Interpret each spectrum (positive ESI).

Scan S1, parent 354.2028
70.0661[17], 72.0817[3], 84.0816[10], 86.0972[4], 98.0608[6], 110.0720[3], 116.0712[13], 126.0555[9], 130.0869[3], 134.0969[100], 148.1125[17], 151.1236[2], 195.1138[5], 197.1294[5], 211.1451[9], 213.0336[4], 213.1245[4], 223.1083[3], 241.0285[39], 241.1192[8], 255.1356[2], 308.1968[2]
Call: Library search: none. No formula scored well. By mass alone: 148.1125 C10H14N+, 134.0969 C9H12N+, 126.0555 C6H8NO2+, 116.0712 C5H10NO2+, 98.0608 C5H8NO+, 84.0816 C5H10N+, 70.0661 C4H8N+. RT = 12.8 min

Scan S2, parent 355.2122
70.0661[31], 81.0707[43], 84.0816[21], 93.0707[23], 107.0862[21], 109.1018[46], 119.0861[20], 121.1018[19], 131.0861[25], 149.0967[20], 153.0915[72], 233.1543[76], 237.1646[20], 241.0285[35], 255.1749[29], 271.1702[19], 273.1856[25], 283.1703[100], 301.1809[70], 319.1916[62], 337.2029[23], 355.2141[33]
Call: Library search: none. No formula scored well. Precursor loses H2O to 337.2029, 2 H2O to 319.1916, 3 H2O to 301.1809. By mass alone: 149.0967 C10H13O+, 131.0861 C10H11+, 121.1018 C9H13+, 119.0861 C9H11+, 109.1018 C8H13+, 107.0862 C8H11+, 93.0707 C7H9+, 84.0816 C5H10N+, 81.0707 C6H9+, 70.0661 C4H8N+. RT = 12.7 min

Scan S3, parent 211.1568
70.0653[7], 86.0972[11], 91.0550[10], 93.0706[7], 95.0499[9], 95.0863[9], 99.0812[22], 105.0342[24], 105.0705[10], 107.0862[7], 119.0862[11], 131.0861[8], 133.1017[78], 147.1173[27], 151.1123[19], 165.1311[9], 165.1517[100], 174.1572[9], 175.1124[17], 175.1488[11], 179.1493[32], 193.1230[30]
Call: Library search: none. No formula scored well. Precursor loses CH2O2 to 165.1517. By mass alone: 151.1123 C10H15O+, 86.0972 C5H12N+, 70.0653 C4H8N+. RT = 12.8 min

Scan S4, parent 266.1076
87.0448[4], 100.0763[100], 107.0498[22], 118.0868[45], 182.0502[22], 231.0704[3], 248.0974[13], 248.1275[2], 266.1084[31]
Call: Tentative composition C11H16N5OS+. The call may need more than this one scan. Estimated probability 0.71. RT = 12.8 min.
Possible structures for C11H15N5OS [M+H]+ (probability): 0.44 CSc1nc(NCC=C(C)CO)c2[nH]cnc2n1; 0.56 none of these
Peaks: 266.1084 C11H16N5OS+ precursor; 248.0974 C11H14N5S+ (loss of H2O); 182.0502 C6H8N5S+ (loss of C5H8O); 107.0498 C7H7O+; 100.0763 C5H10NO+

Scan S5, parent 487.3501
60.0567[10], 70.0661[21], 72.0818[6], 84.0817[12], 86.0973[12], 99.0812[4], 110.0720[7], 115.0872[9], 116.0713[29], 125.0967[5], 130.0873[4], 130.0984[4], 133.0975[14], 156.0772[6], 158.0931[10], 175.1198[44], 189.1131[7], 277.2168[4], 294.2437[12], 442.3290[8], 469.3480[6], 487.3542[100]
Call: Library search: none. Candidate ion formulas, none certain: C24H47N4O6+, score 0.67. Top candidate: [M+H]+ of C24H46N4O6. If C24H47N4O6+: main product ions: 442.3290 C23H44N3O5+, 294.2437 C18H32NO2+, 277.2168 C18H29O2+, 189.1131 C9H17O4+, 175.1198 C6H15N4O2+, 158.0931 C6H12N3O2+, 156.0772 C6H10N3O2+, 133.0975 C5H13N2O2+, 130.0984 C5H12N3O+, 130.0873 C6H12NO2+, 125.0967 C8H13O+, 116.0713 C5H10NO2+, 115.0872 C5H11N2O+, 110.0720 C5H8N3+, 99.0812 C6H11O+, 86.0973 C5H12N+, 84.0817 C5H10N+, 72.0818 C4H10N+, 70.0661 C4H8N+. Precursor loses CH3NO to 442.3290. RT = 12.8 min

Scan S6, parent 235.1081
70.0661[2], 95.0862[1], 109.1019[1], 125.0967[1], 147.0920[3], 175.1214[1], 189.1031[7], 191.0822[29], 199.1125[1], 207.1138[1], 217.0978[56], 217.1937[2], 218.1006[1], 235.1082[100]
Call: Tentatively 4-(2-hydroxyethyl)-6,7-dimethyl-1H-quinoxaline-2,3-dione, Cc1cc2[nH]c(=O)c(=O)n(CCO)c2cc1C (C12H14N2O3, [M+H]+). Estimated probability 0.54. RT = 12.9 min.
Possible structures for C12H14N2O3 [M+H]+ (probability): 0.54 4-(2-hydroxyethyl)-6,7-dimethyl-1H-quinoxaline-2,3-dione, Cc1cc2[nH]c(=O)c(=O)n(CCO)c2cc1C; 0.46 none of these
Peaks: 235.1082 C12H15N2O3+ precursor; 217.0978 C12H13N2O2+ (loss of H2O); 191.0822 C10H11N2O2+ (loss of C2H4O); 189.1031 C11H13N2O+ (loss of CH2O2); 147.0920 C9H11N2+ (loss of C3H4O3); 70.0661 C4H8N+

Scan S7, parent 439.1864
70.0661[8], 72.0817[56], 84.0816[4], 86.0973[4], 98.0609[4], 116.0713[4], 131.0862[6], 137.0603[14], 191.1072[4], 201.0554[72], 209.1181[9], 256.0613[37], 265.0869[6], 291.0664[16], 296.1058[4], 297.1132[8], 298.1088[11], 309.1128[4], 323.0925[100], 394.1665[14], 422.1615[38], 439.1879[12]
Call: Ion C24H27N2O6+, likely [M+H]+ of C24H26N2O6; structure open. Estimated probability 0.84. RT = 13.0 min.
Peaks: 439.1879 C24H27N2O6+ precursor; 422.1615 C24H24NO6+ (loss of NH3); 394.1665 C23H24NO5+ (loss of CH3NO); 323.0925 C19H15O5+; 309.1128 C19H17O4+; 298.1088 C17H16NO4+; 297.1132 C18H17O4+; 291.0664 C18H11O4+; 265.0869 C17H13O3+; 256.0613 C14H10NO4+; 209.1181 C12H17O3+; 201.0554 C12H9O3+; 137.0603 C8H9O2+; 131.0862 C10H11+; 116.0713 C5H10NO2+; 86.0973 C5H12N+; 72.0817 C4H10N+; 70.0661 C4H8N+

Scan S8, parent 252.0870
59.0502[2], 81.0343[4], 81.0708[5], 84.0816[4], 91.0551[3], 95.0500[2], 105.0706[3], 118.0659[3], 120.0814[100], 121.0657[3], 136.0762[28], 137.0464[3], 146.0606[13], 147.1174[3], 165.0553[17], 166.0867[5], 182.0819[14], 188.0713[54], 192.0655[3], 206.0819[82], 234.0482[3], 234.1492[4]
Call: [M+H]+ of C12H13NO5, probably n-carboxyacetyl-d-phenylalanine, O=C(O)CC(=O)NC(Cc1ccccc1)C(=O)O. Likely class: Carboxylic acids and derivatives. Estimated probability 0.72. RT = 12.8 min.
Possible structures for C12H13NO5 [M+H]+ (probability): 0.72 n-carboxyacetyl-d-phenylalanine, O=C(O)CC(=O)NC(Cc1ccccc1)C(=O)O; 0.28 none of these
Peaks: 206.0819 C11H12NO3+ (loss of CH2O2); 188.0713 C11H10NO2+ (loss of CH2O2 + H2O); 182.0819 C9H12NO3+ (loss of C3H2O2); 166.0867 C9H12NO2+ (piece *NC(Cc1ccccc1)C(=O)O); 165.0553 C9H9O3+ (loss of C3H5NO2); 146.0606 C9H8NO+; 136.0762 C8H10NO+; 120.0814 C8H10N+ phenylalanine immonium; 84.0816 C5H10N+; 81.0708 C6H9+; 81.0343 C5H5O+

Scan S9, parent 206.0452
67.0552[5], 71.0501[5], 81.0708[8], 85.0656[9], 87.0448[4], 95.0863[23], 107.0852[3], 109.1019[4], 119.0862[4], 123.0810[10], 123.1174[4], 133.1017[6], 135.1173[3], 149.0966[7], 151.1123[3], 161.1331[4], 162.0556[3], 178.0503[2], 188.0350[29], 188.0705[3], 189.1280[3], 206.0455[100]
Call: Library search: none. No formula scored well. Precursor loses H2O to 188.0350. By mass alone: 87.0448 C4H7O2+, 81.0708 C6H9+, 71.0501 C4H7O+, 67.0552 C5H7+. RT = 12.8 min

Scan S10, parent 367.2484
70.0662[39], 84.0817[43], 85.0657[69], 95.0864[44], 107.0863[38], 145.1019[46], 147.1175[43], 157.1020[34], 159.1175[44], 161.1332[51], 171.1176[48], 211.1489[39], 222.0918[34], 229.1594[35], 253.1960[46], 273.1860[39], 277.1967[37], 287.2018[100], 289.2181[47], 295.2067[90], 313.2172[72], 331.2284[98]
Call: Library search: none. No formula scored well. Precursor loses 2 H2O to 331.2284, 3 H2O to 313.2172. By mass alone: 161.1332 C12H17+, 159.1175 C12H15+, 157.1020 C12H13+, 147.1175 C11H15+, 145.1019 C11H13+, 107.0863 C8H11+, 95.0864 C7H11+, 85.0657 C5H9O+, 84.0817 C5H10N+, 70.0662 C4H8N+. RT = 12.9 min

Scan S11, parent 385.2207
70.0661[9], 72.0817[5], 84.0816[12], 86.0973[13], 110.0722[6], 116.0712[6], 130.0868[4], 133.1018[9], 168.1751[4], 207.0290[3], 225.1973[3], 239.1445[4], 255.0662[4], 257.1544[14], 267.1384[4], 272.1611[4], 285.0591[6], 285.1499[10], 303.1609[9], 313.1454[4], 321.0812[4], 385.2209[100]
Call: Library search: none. No formula scored well. By mass alone: 168.1751 C11H22N+, 133.1018 C10H13+, 130.0868 C6H12NO2+, 116.0712 C5H10NO2+, 110.0722 C5H8N3+, 86.0973 C5H12N+, 84.0816 C5H10N+, 72.0817 C4H10N+, 70.0661 C4H8N+. RT = 12.8 min

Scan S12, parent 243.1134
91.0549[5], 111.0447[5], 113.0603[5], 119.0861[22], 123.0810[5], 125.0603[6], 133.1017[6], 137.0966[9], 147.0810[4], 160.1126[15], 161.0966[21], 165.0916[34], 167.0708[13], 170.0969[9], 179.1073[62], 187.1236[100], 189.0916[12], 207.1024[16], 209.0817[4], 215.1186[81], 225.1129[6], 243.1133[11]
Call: Tentative composition C14H15N2O2+. The call may need more than this one scan. Estimated probability 0.56. RT = 12.9 min.
Possible structures for C14H14N2O2 [M+H]+ (probability): 0.26 O=C1NC(=Cc2ccccc2)C(=O)N2CCCC12; 0.74 none of these
Peaks: 243.1133 C14H15N2O2+ precursor; 215.1186 C13H15N2O+ (loss of CO); 189.0916 C12H13O2+ (loss of C2H2N2); 187.1236 C12H15N2+ (loss of C2O2); 170.0969 C12H12N+ (loss of C2H3NO2); 165.0916 C10H13O2+ (loss of C4H2N2); 161.0966 C11H13O+ (loss of C3H2N2O); 160.1126 C11H14N+ (loss of C3HNO2); 147.0810 C10H11O+ (loss of C4H4N2O); 133.1017 C10H13+; 125.0603 C7H9O2+; 123.0810 C8H11O+; 119.0861 C9H11+; 113.0603 C6H9O2+; 111.0447 C6H7O2+; 91.0549 C7H7+

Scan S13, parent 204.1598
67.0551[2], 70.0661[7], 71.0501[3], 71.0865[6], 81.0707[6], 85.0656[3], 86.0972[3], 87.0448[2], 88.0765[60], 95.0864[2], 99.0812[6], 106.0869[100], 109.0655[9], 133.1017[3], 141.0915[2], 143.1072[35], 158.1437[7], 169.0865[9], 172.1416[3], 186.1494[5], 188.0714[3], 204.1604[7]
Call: [M+H]+ of C10H21NO3, probably N,N-bis(2-hydroxyethyl)hexanamide, CCCCCC(=O)N(CCO)CCO. Estimated probability 0.73. RT = 12.8 min.
Possible structures for C10H21NO3 [M+H]+ (probability): 0.73 N,N-bis(2-hydroxyethyl)hexanamide, CCCCCC(=O)N(CCO)CCO; 0.27 none of these
Peaks: 204.1604 C10H22NO3+ precursor; 186.1494 C10H20NO2+ (loss of H2O); 143.1072 C8H15O2+ (loss of C2H7NO); 109.0655 C7H9O+ (loss of C3H13NO2); 106.0869 C4H12NO2+ (piece *N(CCO)CCO); 99.0812 C6H11O+ (piece *C(=O)CCCCC); 88.0765 C4H10NO+; 81.0707 C6H9+; 71.0865 C5H11+ (piece *CCCCC); 70.0661 C4H8N+

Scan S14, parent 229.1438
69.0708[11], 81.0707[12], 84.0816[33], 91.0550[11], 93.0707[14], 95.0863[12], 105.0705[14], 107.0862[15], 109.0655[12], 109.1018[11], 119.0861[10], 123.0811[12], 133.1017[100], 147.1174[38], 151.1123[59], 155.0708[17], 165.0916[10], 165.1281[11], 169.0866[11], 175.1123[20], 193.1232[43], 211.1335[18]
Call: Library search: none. No formula scored well. Precursor loses H2O to 211.1335, 2 H2O to 193.1232, 3 H2O to 175.1123, CH2O2 + H2O to 165.1281. By mass alone: 165.1281 C11H17O+, 151.1123 C10H15O+, 123.0811 C8H11O+, 109.1018 C8H13+, 109.0655 C7H9O+, 107.0862 C8H11+, 95.0863 C7H11+, 93.0707 C7H9+, 84.0816 C5H10N+, 81.0707 C6H9+, 69.0708 C5H9+. RT = 12.8 min

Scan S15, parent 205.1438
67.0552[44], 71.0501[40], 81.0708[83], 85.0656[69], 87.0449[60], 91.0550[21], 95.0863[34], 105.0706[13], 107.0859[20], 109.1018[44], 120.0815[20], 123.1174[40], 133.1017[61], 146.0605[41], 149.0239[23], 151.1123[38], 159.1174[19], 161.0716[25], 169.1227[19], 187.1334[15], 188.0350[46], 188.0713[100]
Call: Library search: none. No formula scored well. Precursor loses H2O to 187.1334, 2 H2O to 169.1227, 3 H2O to 151.1123. By mass alone: 120.0815 C8H10N+, 87.0449 C4H7O2+, 85.0656 C5H9O+, 71.0501 C4H7O+. RT = 12.8 min

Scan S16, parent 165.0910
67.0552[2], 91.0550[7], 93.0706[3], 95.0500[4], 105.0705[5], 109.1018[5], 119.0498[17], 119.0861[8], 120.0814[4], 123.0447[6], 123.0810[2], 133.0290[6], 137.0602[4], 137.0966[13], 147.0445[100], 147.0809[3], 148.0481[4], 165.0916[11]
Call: The ion is C10H13O2+. Much of the strong signal is not assigned to this ion. RT = 13.0 min

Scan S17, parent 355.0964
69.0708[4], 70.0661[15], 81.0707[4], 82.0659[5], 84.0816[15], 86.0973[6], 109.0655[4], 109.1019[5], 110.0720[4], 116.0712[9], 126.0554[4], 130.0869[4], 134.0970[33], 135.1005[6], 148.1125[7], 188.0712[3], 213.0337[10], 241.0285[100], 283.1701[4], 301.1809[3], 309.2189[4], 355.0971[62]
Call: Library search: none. Candidate ion formulas, none certain: C15H19N2O6S+, score 0.46; C18H16ClN4O2+, score 0.21. By mass alone: 148.1125 C10H14N+, 134.0970 C9H12N+, 116.0712 C5H10NO2+, 86.0973 C5H12N+, 84.0816 C5H10N+, 82.0659 C5H8N+, 70.0661 C4H8N+. RT = 12.8 min

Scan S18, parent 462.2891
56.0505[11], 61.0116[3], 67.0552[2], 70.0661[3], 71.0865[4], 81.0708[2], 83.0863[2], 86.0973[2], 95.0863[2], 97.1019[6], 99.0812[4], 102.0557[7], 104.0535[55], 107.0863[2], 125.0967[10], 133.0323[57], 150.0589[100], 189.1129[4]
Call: Tentative composition C23H44NO6S+. Estimated probability 0.72. RT = 13.0 min.
Peaks: 150.0589 C5H12NO2S+; 133.0323 C5H9O2S+; 125.0967 C8H13O+; 104.0535 C4H10NS+; 102.0557 C4H8NO2+; 99.0812 C6H11O+; 97.1019 C7H13+; 56.0505 C3H6N+

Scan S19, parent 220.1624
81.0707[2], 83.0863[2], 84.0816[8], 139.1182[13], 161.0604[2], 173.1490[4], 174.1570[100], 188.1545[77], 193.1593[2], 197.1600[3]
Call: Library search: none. No formula scored well. Precursor loses CH2O2 to 174.1570. RT = 12.8 min

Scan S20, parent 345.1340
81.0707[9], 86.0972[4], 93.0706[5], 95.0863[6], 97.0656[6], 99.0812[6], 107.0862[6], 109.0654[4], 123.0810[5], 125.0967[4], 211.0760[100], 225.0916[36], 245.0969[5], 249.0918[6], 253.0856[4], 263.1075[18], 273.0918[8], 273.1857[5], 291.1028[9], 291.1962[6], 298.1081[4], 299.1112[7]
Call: Ion C19H21O6+, likely [M+H]+ of C19H20O6; structure open. Estimated probability 0.79. RT = 12.8 min.
Possible structures for C19H20O6 [M+H]+ (probability): 0.05 carpinontriol B, O=C1CCc2ccc(O)c(c2)-c2cc(ccc2O)CC(O)C(O)C1O; 0.05 O=C1CC(O)Cc2ccc(O)c(c2)-c2cc(ccc2O)CC(O)C1O; 0.04 Carpinontriol A, O=C1CC(O)C(O)Cc2ccc(O)c(c2)-c2cc(ccc2O)CC1O; 0.86 none of these
Peaks: 291.1028 C19H15O3+ (loss of 3 H2O); 273.0918 C19H13O2+ (loss of H8O4); 263.1075 C18H15O2+ (loss of CH6O4); 249.0918 C17H13O2+ (loss of C2H8O4); 245.0969 C18H13O+; 225.0916 C15H13O2+; 211.0760 C14H11O2+; 125.0967 C8H13O+; 123.0810 C8H11O+; 109.0654 C7H9O+; 107.0862 C8H11+; 99.0812 C6H11O+; 97.0656 C6H9O+; 95.0863 C7H11+; 93.0706 C7H9+; 81.0707 C6H9+

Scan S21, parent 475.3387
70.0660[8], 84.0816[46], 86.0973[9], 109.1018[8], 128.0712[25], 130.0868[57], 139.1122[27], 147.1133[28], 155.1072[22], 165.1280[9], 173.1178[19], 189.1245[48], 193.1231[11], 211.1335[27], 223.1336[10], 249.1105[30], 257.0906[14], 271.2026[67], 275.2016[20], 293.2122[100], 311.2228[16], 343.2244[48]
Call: Tentative composition C24H47N2O7+. Estimated probability 0.59. RT = 12.9 min.
Peaks: 343.2244 C17H31N2O5+; 311.2228 C18H31O4+; 271.2026 C14H27N2O3+; 257.0906 C11H15NO6+•; 249.1105 C9H17N2O6+; 223.1336 C13H19O3+; 211.1335 C12H19O3+; 193.1231 C12H17O2+; 189.1245 C8H17N2O3+; 173.1178 C9H17O3+; 165.1280 C11H17O+; 155.1072 C9H15O2+; 147.1133 C6H15N2O2+; 139.1122 C9H15O+; 130.0868 C6H12NO2+; 128.0712 C6H10NO2+; 109.1018 C8H13+; 86.0973 C5H12N+; 84.0816 C5H10N+; 70.0660 C4H8N+

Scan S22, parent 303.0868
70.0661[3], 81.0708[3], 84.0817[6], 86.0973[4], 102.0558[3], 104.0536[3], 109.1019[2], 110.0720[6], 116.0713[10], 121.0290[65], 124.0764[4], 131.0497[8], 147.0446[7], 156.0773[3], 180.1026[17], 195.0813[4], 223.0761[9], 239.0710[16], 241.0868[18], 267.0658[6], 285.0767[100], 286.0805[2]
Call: Ion C16H15O6+, likely [M+H]+ of C16H14O6; structure open. Estimated probability 0.85. RT = 12.8 min.
Peaks: 285.0767 C16H13O5+ (loss of H2O); 267.0658 C16H11O4+ (loss of 2 H2O); 241.0868 C15H13O3+ (loss of CH2O3); 239.0710 C15H11O3+ (loss of CH2O2 + H2O); 223.0761 C15H11O2+ (loss of CH4O4); 195.0813 C14H11O+; 147.0446 C9H7O2+; 131.0497 C9H7O+; 121.0290 C7H5O2+

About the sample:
Source given for the study: C57BL/6
Acquired on: Q-Exactive
Study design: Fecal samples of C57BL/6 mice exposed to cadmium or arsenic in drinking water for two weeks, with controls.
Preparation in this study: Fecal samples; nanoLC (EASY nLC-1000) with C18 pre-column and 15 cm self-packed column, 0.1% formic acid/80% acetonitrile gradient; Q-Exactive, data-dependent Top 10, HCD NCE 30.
Run details: method: nanoLC Q-Exactive positive DDA
Study: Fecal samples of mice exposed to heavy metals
